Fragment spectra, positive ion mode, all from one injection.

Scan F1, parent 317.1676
128.0689, 24 (C6H10NO2+ (C8H15NO4 lost)) / 129.1003, 29 (C6H13N2O+ (C8H12O5 lost)) / 171.0206, 32 / 184.0813, 23 (C8H12N2O3+•) / 189.0310, 29 / 199.1052, 19 (C9H15N2O3+ (C5H10O3 lost)) / 217.0253, 51 / 228.0550, 50 / 235.0358, 28 / 242.1228, 35 (C11H18N2O4+•) / 243.1313, 68 (C11H19N2O4+ (C3H6O2 lost)) / 244.1025, 77 (C10H16N2O5+•) / 245.0858, 28 (C10H15NO6+•) / 257.1104, 46 (C11H17N2O5+ (C3H8O lost)) / 261.0877, 28 / 271.1252, 48 (C12H19N2O5+ (C2H6O lost)) / 285.0549, 60 / 285.1042, 21 / 299.1216, 35 / 299.1585, 22 / 302.1436, 219 (C13H22N2O6+•) / 317.1664, 999 (C14H25N2O6+ precursor)
Result: Best ion formula, uncertain: C14H25N2O6+. Estimated probability 0.54. Eluted at 1.0 min.

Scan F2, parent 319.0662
127.0375, 520 (C6H7O3+ (C3H12O7S lost)) / 128.0691, 84 / 159.1145, 46 / 161.1297, 41 / 187.0553, 73 / 190.9986, 999 (C6H7O5S+ (C3H12O5 lost)) / 201.0713, 46 / 203.0495, 68 / 209.0089, 114 (C6H9O6S+ (C3H10O4 lost)) / 215.0862, 92 / 217.0657, 43 / 259.0756, 41 / 259.1282, 59 / 261.0909, 128 / 265.0346, 83 (C9H13O7S+ (3 H2O lost)) / 269.1105, 44 / 287.0702, 149 / 287.1216, 78 / 301.0480, 61 / 301.0860, 128 / 301.1151, 69 / 301.1364, 158
Result: C9H19O10S+; most likely C9H18O10S as [M+H]+. No structure assigned. Estimated probability 0.75. Eluted at 0.7 min.
Ranked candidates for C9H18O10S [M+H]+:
  16% O=S(=O)(O)CC1OC(OCC(O)CO)C(O)C(O)C1O
  5% O=S(=O)(O)CC1OC(OC(CO)CO)C(O)C(O)C1O
  79% other

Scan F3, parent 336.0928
126.0534, 616 / 127.0374, 365 (C6H7O3+) / 130.0845, 254 / 138.0531, 710 / 140.0688, 248 / 144.0634, 412 / 146.0792, 291 / 148.0249, 215 / 148.0305, 297 / 148.0370, 547 / 148.0431, 365 / 148.0492, 213 (C9H8O2+•) / 154.0477, 235 (C7H8NO3+ (C2H14O7S lost)) / 156.0997, 270 (C8H14NO2+ (CH8O8S lost)) / 160.0945, 219 (C7H14NO3+ (C2H8O7S lost)) / 168.0633, 391 (C8H10NO3+ (CH12O7S lost)) / 190.9986, 999 (C6H7O5S+ (C3H15NO5 lost)) / 204.0840, 315 (C8H14NO5+ (CH8O5S lost)) / 209.0090, 412 (C6H9O6S+ (C3H13NO4 lost)) / 265.0349, 252 (C9H13O7S+ (H9NO3 lost)) / 286.1253, 224 / 336.0955, 380 (C9H22NO10S+ precursor)
Result: Best ion formula, uncertain: C9H22NO10S+. Estimated probability 0.57. Eluted at 0.9 min.

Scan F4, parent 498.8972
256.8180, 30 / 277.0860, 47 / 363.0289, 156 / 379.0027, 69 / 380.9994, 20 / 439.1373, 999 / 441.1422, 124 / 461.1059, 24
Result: Likely inorganic or metal-containing ion. This scan alone may not settle the call. Estimated probability 0.78. Eluted at 0.6 min.

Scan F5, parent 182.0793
123.0426, 426 (C7H7O2+ (C2H5NO lost)) / 136.0741, 999 (C8H10NO+ tyrosine immonium) / 138.0533, 79 (C7H8NO2+ (C2H4O lost)) / 147.0423, 162 (C9H7O2+ (H2O + NH3 lost)) / 159.0308, 23 / 164.0687, 35 / 165.0526, 333 (C9H9O3+ (NH3 lost)) / 182.0790, 113 (C9H12NO3+ precursor)
Result: [M+H]+ of C9H11NO3, probably Tyrosine, NC(Cc1ccc(O)cc1)C(=O)O. Estimated probability 0.88. Eluted at 1.0 min.
Ranked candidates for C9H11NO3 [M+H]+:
  88% Tyrosine, NC(Cc1ccc(O)cc1)C(=O)O
  12% other

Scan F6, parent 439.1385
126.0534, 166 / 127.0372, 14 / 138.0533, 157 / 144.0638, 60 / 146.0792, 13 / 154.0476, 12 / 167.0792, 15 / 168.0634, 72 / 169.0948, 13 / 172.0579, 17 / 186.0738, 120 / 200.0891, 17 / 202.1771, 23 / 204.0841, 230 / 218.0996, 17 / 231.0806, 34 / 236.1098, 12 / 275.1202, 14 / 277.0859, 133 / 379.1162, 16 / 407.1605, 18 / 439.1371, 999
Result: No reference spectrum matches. No confident formula. Neutral losses: C6H10O5 to 277.0859. Small ions: 169.0948 C8H13N2O2+, 168.0634 C8H10NO3+, 167.0792 C8H11N2O2+, 154.0476 C7H8NO3+, 146.0792 C6H12NO3+, 144.0638 C6H10NO3+, 138.0533 C7H8NO2+, 127.0372 C6H7O3+, 126.0534 C6H8NO2+. Eluted at 0.9 min.

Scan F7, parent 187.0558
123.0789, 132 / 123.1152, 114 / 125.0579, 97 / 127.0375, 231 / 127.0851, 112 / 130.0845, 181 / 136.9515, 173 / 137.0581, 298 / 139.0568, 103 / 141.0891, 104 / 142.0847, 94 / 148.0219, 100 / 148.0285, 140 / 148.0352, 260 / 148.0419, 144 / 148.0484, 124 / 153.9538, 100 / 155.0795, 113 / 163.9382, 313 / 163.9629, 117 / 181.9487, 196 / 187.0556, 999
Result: Best ion formula, uncertain: C6H12NaO5+. This spectrum alone may not be enough to confirm it. Eluted at 1.0 min.

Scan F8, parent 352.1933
126.0534, 36 (C6H8NO2+) / 130.0846, 25 (C6H12NO2+) / 132.1003, 35 (C6H14NO2+) / 142.0845, 23 (C7H12NO2+) / 148.0306, 24 / 148.0379, 43 (C8H6NO2+) / 148.0442, 22 / 156.0999, 29 (C8H14NO2+ (C7H16O6 lost)) / 160.0948, 22 (C7H14NO3+ (C8H16O5 lost)) / 162.0742, 102 (C6H12NO4+ (C9H18O4 lost)) / 170.0793, 20 (C8H12NO3+ (C7H18O5 lost)) / 174.1103, 298 (C8H16NO3+ (C7H14O5 lost)) / 179.0316, 73 (C9H7O4+ (C6H23NO4 lost)) / 180.0661, 25 / 188.0893, 21 (C8H14NO4+ (C7H16O4 lost)) / 188.1259, 39 (C9H18NO3+ (C6H12O5 lost)) / 196.0578, 28 / 316.0989, 31 / 320.1664, 28 (C14H26NO7+ (CH4O lost)) / 334.1437, 18 / 334.1832, 51 / 352.1924, 999 (C15H30NO8+ precursor)
Result: C15H30NO8+; most likely C15H29NO8 as [M+H]+. No structure assigned. Estimated probability 0.79. Eluted at 1.0 min.

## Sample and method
Instrument: Orbitrap Fusion
Preparation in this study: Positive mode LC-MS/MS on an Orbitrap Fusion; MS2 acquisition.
This injection: method: positive mode, MS2, Orbitrap Fusion
Title: DOM Interlab-LCMS 2021 - lab20
